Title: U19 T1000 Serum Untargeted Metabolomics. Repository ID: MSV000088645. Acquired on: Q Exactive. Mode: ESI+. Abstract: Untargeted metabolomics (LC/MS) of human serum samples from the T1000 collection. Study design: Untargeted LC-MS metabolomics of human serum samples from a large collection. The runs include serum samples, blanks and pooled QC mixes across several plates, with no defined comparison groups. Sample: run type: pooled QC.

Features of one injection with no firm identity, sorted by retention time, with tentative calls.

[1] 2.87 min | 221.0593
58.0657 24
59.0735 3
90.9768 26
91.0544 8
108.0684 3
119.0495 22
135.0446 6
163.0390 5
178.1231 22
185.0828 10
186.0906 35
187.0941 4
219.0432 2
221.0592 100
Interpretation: Composition C10H10ClN4+; not identified further. This scan alone may not settle the call.

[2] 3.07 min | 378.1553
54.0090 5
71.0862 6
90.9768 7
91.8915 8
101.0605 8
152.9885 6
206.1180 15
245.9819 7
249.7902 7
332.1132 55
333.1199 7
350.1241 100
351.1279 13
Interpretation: Tentative composition C19H24NO7+. This scan alone may not settle the call.
Peaks: 71.0862: C5H11+ | 101.0605: C5H9O2+ | 206.1180: C12H16NO2+ | 332.1132: C17H18NO6+ loss of C2H6O | 350.1241: C17H20NO7+ loss of C2H4

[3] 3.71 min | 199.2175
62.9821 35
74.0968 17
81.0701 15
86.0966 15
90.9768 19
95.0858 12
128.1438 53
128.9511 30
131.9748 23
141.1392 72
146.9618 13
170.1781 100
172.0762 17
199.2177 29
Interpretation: Small ions: 141.1392 C8H17N2+, 128.1438 C8H18N+, 86.0966 C5H12N+, 74.0968 C4H12N+. Tentative formulas, best first: C12H27N2+ (49% of fragment height). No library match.

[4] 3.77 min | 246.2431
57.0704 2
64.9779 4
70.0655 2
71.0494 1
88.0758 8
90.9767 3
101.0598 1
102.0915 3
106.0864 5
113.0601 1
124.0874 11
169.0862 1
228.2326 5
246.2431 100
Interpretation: Composition C14H32NO2+; not identified further. Class: Fatty Acyls.
Peaks: 57.0704: C4H9+ | 71.0494: C4H7O+ | 101.0598: C5H9O2+ | 228.2326: C14H30NO+ loss of H2O | 246.2431: C14H32NO2+ (precursor)

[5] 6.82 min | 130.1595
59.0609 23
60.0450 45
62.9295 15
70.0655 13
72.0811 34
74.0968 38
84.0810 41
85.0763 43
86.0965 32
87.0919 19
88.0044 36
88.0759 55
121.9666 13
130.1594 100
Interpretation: Tentative composition C8H20N+.
